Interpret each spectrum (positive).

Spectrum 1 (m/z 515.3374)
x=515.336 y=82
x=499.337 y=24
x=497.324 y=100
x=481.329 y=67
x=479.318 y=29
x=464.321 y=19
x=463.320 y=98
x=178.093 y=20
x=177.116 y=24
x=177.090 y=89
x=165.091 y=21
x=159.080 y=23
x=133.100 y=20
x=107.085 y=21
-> Losses from the precursor: 2 H2O to 479.318. Formula: undetermined. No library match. Eluted at 7.0 min.

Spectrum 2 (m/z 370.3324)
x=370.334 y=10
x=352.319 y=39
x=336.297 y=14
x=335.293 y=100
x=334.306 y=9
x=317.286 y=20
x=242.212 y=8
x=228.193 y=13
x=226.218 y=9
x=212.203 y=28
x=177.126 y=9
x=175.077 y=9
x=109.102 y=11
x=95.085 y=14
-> Best ion formula, uncertain: C22H44NO3+. Eluted at 7.1 min.

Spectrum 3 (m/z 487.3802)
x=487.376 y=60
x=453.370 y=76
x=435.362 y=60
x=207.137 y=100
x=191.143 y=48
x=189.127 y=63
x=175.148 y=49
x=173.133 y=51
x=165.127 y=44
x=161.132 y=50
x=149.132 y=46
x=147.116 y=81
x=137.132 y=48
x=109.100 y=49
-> Small ions: 173.133 C13H17+. Formula: undetermined. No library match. Eluted at 7.1 min.

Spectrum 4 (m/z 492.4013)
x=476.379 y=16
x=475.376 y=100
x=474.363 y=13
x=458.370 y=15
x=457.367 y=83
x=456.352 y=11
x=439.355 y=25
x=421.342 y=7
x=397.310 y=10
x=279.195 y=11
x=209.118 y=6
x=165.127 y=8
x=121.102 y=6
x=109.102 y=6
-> Losses from the precursor: NH3 to 475.376, H2O + NH3 to 457.367. Small ions: 109.102 C8H13+. Ranked ion formulas (unconfirmed): C25H54N3O6+ 0.23. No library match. Eluted at 7.1 min.

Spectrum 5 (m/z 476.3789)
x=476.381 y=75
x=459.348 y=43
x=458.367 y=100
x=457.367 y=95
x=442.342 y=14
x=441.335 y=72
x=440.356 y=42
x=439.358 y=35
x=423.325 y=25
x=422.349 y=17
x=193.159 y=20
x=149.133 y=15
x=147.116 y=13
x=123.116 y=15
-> Losses from the precursor: 2 H2O to 440.356, 3 H2O to 422.349. Formula: undetermined. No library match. Eluted at 7.1 min.

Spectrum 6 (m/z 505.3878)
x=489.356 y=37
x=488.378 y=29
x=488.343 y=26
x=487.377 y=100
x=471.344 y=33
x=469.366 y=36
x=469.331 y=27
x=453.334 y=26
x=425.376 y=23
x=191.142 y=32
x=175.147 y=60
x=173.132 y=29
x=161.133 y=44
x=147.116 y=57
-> Losses from the precursor: H2O to 487.377, 2 H2O to 469.366. Formula: undetermined. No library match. Eluted at 7.2 min.

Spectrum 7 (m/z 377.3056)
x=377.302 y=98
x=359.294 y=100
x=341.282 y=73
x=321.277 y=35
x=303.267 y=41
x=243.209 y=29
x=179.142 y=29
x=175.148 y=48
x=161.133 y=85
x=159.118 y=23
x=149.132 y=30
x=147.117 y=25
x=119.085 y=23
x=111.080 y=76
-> Ranked ion formulas (unconfirmed): C24H41O3+ 0.93. Assuming C24H41O3+: main product ions: 359.294 C24H39O2+, 111.080 C7H11O+. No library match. Eluted at 7.2 min.

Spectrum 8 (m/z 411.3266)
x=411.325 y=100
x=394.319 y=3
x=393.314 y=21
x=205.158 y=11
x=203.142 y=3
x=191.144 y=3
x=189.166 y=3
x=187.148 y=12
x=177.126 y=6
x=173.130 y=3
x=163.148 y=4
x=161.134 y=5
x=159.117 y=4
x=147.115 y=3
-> C28H43O2+; most likely C28H42O2 as [M+H]+. No structure assigned. Confidence 0.85. Eluted at 7.2 min.
Peak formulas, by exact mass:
  187.148 C14H19+
  191.144 C13H19O+
  205.158 C14H21O+
  393.314 C28H41O+ (loss of H2O)
  411.325 C28H43O2+ precursor

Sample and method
Source given for the study: eudicotyledons
MS platform: Maxis II q-TOF
Preparation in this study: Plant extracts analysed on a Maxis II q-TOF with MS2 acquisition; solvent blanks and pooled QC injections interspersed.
Dataset: Various plant parts
